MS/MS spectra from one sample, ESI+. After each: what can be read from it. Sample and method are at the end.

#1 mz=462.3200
strong (>30%): 147.117 [C11H15+] 230.190 [C16H24N+] 276.195 [C17H26NO2+]
medium (5-30%): 91.055 [C7H7+] 105.070 [C8H9+] 119.086 [C9H11+] 120.081 [C8H10N+] 187.148 [C14H19+] 277.198 462.318 [C27H44NO5+ precursor]
Interpretation: Best ion formula, uncertain: C27H44NO5+. This scan alone may not settle the call. Estimated probability 0.75. Retention time: 4.5 min.

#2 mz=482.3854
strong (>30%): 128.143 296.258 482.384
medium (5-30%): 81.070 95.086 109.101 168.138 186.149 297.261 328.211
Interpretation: Low-mass fragments fit 128.143 C8H18N+, 109.101 C8H13+, 95.086 C7H11+, 81.070 C6H9+. Candidate ion formulas, none certain: C28H52NO5+ 0.39. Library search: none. Retention time: 4.5 min.

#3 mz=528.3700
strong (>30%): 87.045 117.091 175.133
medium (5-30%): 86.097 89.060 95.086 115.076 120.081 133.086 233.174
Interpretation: Low-mass fragments fit 120.081 C8H10N+, 117.091 C6H13O2+, 115.076 C6H11O2+, 95.086 C7H11+, 89.060 C4H9O2+, 87.045 C4H7O2+, 86.097 C5H12N+. Often a marker: 89.060 (polyethylene glycol unit); isomers are possible. No confident formula. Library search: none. Retention time: 4.5 min.

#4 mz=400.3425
strong (>30%): 214.216 [C13H28NO+] 272.222 [C15H30NO3+] 400.343 [C23H46NO4+ precursor]
medium (5-30%): 81.070 [C6H9+] 86.097 [C5H12N+] 95.086 [C7H11+] 148.060 [C5H10NO4+] 228.232 [C14H30NO+] 254.211 [C15H28NO2+] 273.225
Interpretation: Best ion formula, uncertain: C23H46NO4+. This scan alone may not settle the call. Estimated probability 0.79. Retention time: 4.6 min.

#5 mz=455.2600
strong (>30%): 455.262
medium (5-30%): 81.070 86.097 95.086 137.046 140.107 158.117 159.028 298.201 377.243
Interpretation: Low-mass fragments fit 95.086 C7H11+, 86.097 C5H12N+, 81.070 C6H9+. Often a marker: 86.097 (leucine or isoleucine immonium); isomers are possible. No confident formula. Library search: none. Retention time: 4.6 min.

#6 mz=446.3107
strong (>30%): 150.077 [C5H12NO4+] 446.313 [C23H44NO7+ precursor]
medium (5-30%): 84.045 [C4H6NO+] 102.055 [C4H8NO2+] 130.050 [C5H8NO3+] 148.060 [C5H10NO4+] 151.082
weak (<5%): 81.070 [C6H9+] 95.086 [C7H11+] 137.046
Interpretation: Ion C23H44NO7+, likely [M+H]+ of C23H43NO7; structure open. Likely class: Carboxylic acids and derivatives. This scan alone may not settle the call. Estimated probability 0.91. Retention time: 4.6 min.
Ranked candidates for C23H43NO7 [M+H]+: CCCCCCCCC(O)C(O)CCCCCCCC(=O)NC(CCC(=O)O)C(=O)O (in silico) (0.06); O=C(O)CCC(NC(=O)CC(O)CCCCCCCCCCCCCCCO)C(=O)O (in silico) (0.05); CCCCCC(OC(=O)CCC(N)C(=O)O)C(O)CCCCCCCCCCC(=O)O (0.04); something else (0.85)

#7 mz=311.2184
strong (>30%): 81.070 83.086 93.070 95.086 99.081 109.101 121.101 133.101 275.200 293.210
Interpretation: Low-mass fragments fit 109.101 C8H13+, 99.081 C6H11O+, 95.086 C7H11+, 93.070 C7H9+, 83.086 C6H11+, 81.070 C6H9+. No confident formula. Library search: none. Retention time: 4.6 min.

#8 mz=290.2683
strong (>30%): 242.247 [C15H32NO+] 290.268 [C16H36NO3+ precursor]
medium (5-30%): 88.076 [C4H10NO+] 122.081 [C4H12NO3+] 243.251
weak (<5%): 81.070 95.086 [C7H11+] 118.086 [C5H12NO2+] 272.258 [C16H34NO2+] 273.183
Interpretation: Ion C16H36NO3+, likely [M+H]+ of C16H35NO3; structure open. Likely class: Organonitrogen compounds. Estimated probability 0.78. Retention time: 4.6 min.
Ranked candidates for C16H35NO3 [M+H]+: N,N-bis(2-hydroxyethyl)dodecan-1-amine oxide, CCCCCCCCCCCC[N+]([O-])(CCO)CCO (0.46); something else (0.54)

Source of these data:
Organism: Homo sapiens
Instrument: Q Exactive
Preparation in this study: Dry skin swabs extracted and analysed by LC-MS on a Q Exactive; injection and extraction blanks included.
Sample metadata: clinical group: post rupture; time: 18 days since placement; material: skin swab, left hip (dry swab)
Data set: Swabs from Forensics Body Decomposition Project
